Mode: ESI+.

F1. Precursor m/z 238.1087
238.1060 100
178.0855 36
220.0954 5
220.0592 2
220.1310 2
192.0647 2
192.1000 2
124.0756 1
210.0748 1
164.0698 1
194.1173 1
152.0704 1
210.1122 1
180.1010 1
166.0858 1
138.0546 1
C12H16NO4+; most likely C12H15NO4 as [M+H]+. No structure assigned. Retention time: 1.1 min.

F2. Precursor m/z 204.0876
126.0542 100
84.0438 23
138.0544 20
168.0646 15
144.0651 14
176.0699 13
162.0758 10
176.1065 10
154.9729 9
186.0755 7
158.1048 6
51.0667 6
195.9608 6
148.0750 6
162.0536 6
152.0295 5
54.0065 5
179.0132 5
Mass differences fit C2H2O to 162.0758, C2H4O2 to 144.0651. Small ions: 162.0758 C6H12NO4+, 144.0651 C6H10NO3+, 138.0544 C7H8NO2+, 126.0542 C6H8NO2+, 84.0438 C4H6NO+. No confident formula. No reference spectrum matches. Retention time: 0.8 min.

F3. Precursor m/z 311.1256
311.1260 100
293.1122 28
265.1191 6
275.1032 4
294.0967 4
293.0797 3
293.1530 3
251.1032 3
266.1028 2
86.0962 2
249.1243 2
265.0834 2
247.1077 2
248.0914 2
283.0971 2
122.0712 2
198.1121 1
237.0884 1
Mass differences fit 2 H2O to 275.1032, CH2O2 to 265.1191. Small ions: 122.0712 C6H8N3+, 86.0962 C5H12N+. No confident formula. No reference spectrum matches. Retention time: 1.2 min.

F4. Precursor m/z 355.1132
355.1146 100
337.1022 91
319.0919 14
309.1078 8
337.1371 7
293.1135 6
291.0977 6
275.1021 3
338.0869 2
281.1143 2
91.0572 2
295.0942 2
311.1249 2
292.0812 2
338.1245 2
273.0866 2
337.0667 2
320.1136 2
Mass differences fit H2O to 337.1022, 2 H2O to 319.0919. No confident formula. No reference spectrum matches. Retention time: 1.0 min.

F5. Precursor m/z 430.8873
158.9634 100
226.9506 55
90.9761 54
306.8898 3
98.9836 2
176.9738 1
Reads as salt cluster ion (C3H6O11S2F3Na4+). Retention time: 0.6 min.

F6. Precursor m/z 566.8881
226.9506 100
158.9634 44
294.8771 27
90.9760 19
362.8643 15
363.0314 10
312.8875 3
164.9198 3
Reads as inorganic or metal-containing ion. Retention time: 0.6 min.

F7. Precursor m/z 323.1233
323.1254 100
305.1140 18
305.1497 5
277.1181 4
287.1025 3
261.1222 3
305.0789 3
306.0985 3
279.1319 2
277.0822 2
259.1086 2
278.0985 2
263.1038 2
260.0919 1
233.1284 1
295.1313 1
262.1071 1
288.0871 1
Mass differences fit 2 H2O to 287.1025, CO2 to 279.1319, CH2O2 to 277.1181. No confident formula. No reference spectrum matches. Retention time: 1.3 min.

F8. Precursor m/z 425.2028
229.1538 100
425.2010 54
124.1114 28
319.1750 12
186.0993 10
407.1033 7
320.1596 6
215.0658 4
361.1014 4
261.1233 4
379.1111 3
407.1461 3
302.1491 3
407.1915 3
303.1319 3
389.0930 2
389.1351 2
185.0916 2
Small ions: 124.1114 C8H14N+. Tentative formulas, best first: C19H29N4O7+ (score 0.71, explains 66%). Top candidate: [M+H]+ of C19H28N4O7. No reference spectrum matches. Retention time: 1.0 min.

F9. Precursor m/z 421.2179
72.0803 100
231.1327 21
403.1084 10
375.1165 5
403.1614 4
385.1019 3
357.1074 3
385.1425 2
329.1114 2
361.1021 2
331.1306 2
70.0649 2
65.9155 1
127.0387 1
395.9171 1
Small ions: 72.0803 C4H10N+. Tentative formulas, best first: C18H33N2O9+ (score 0.24, explains 48%). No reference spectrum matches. Retention time: 1.3 min.

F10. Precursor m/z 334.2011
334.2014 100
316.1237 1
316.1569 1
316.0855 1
Ion formula probably C19H28NO4+. Retention time: 0.8 min.

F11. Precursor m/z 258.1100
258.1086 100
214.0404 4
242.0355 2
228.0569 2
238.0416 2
Ion formula probably C8H21NO6P+. This scan alone may not settle the call. Retention time: 0.6 min.

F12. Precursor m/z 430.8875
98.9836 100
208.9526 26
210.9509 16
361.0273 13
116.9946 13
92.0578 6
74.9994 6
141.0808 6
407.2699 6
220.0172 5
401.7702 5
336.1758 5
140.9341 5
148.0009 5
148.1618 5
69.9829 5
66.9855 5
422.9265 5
Reads as inorganic or metal-containing ion. Retention time: 0.1 min.

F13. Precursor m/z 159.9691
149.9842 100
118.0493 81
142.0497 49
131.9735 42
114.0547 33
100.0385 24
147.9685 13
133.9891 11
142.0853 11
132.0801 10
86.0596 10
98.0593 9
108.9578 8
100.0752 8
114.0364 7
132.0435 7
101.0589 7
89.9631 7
Reads as iron adduct ion (FeC3H6NO3+). Retention time: 0.9 min.

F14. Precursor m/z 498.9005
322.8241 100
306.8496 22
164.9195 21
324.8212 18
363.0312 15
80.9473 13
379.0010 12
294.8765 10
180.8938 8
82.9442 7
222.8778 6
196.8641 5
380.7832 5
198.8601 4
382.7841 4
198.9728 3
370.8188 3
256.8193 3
Reads as inorganic or metal-containing ion. Retention time: 0.6 min.

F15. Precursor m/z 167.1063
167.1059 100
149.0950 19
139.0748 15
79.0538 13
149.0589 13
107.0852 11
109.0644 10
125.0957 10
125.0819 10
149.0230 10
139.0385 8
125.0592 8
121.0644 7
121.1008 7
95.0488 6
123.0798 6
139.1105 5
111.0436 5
Mass differences fit H2O to 149.0950, C2H4 to 139.0748, C2H2O to 125.0957, C2H4O2 to 107.0852. C10H15O2+; most likely C10H14O2 as [M+H]+. No structure assigned. Retention time: 0.2 min.

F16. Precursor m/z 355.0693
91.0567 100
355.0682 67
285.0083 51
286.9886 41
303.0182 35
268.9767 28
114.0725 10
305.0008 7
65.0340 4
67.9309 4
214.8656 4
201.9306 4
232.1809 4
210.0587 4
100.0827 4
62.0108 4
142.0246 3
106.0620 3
Reads as inorganic or metal-containing ion. This scan alone may not settle the call. Retention time: 0.5 min.

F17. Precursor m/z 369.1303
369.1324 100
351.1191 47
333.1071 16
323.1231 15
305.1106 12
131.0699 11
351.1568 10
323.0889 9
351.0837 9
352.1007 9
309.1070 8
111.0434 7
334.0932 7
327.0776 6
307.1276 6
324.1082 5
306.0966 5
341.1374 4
Mass differences fit H2O to 351.1191, H2O + NH3 to 334.0932, CH3NO to 324.1082, CH2O2 to 323.1231. Small ions: 131.0699 C6H11O3+, 111.0434 C6H7O2+. Tentative formulas, best first: C17H25N2O3S2+ (score 0.09, explains 60%). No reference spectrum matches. Retention time: 1.2 min.

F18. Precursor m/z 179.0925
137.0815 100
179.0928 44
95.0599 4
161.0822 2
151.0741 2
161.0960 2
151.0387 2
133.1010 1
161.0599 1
Mass differences fit C2H2O to 137.0815. C8H11N4O+; most likely C8H10N4O as [M+H]+. No structure assigned. Retention time: 0.1 min.

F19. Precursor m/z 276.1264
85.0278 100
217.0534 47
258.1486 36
Mass differences fit C3H9N to 217.0534. Ion formula probably C12H22NO4S+. This scan alone may not settle the call. Retention time: 0.7 min.

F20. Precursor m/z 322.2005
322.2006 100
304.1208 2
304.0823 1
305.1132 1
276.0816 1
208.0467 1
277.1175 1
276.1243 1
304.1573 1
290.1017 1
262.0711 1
Ion formula probably C18H28NO4+. This spectrum alone may not be enough to confirm it. Retention time: 0.7 min.

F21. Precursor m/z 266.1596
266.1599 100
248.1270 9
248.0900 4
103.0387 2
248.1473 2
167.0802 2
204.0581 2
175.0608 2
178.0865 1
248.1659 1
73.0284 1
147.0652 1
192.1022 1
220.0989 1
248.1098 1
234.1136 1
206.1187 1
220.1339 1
Mass differences fit H2O to 248.1473. Ion formula probably C11H24NO6+. This spectrum alone may not be enough to confirm it. Retention time: 0.7 min.

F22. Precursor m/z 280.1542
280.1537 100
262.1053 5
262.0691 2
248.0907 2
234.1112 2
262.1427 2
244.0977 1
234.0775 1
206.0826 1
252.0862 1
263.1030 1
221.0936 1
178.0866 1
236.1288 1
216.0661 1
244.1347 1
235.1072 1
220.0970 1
Mass differences fit H2O to 262.1427, C2H6O to 234.1112. Ion formula probably C15H22NO4+. This ion alone may not settle the call. Retention time: 1.4 min.

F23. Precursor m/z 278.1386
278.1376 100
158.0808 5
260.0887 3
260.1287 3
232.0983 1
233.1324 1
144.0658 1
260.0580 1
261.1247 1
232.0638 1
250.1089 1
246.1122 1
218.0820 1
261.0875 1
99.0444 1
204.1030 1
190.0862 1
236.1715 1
Mass differences fit CH4O to 246.1122. Ion formula probably C15H20NO4+. This scan alone may not settle the call. Retention time: 1.2 min.

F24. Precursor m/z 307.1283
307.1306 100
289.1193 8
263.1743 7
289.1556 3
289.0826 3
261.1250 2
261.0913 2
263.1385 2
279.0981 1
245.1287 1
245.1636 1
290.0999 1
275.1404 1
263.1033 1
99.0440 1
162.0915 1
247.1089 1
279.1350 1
Mass differences fit NH3 to 290.0999, CO2 to 263.1385. Small ions: 99.0440 C5H7O2+. No confident formula. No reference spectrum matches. Retention time: 1.0 min.

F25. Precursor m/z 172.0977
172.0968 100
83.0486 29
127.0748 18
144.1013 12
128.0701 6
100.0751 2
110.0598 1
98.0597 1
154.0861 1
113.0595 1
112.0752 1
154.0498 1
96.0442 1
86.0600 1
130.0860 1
Mass differences fit CO to 144.1013. Small ions: 144.1013 C7H14NO2+, 128.0701 C6H10NO2+, 127.0748 C7H11O2+, 100.0751 C5H10NO+, 83.0486 C5H7O+. No confident formula. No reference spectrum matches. Retention time: 0.8 min.

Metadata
Source given for the study: environmental samples
MS platform: LTQ Orbitrap Elite
Run details: extract: PPL solid-phase extraction; setting: coastal pier, diel sampling; method: positive mode DDA LC-MS/MS, LTQ Orbitrap Elite; material: seawater dissolved organic matter
Study: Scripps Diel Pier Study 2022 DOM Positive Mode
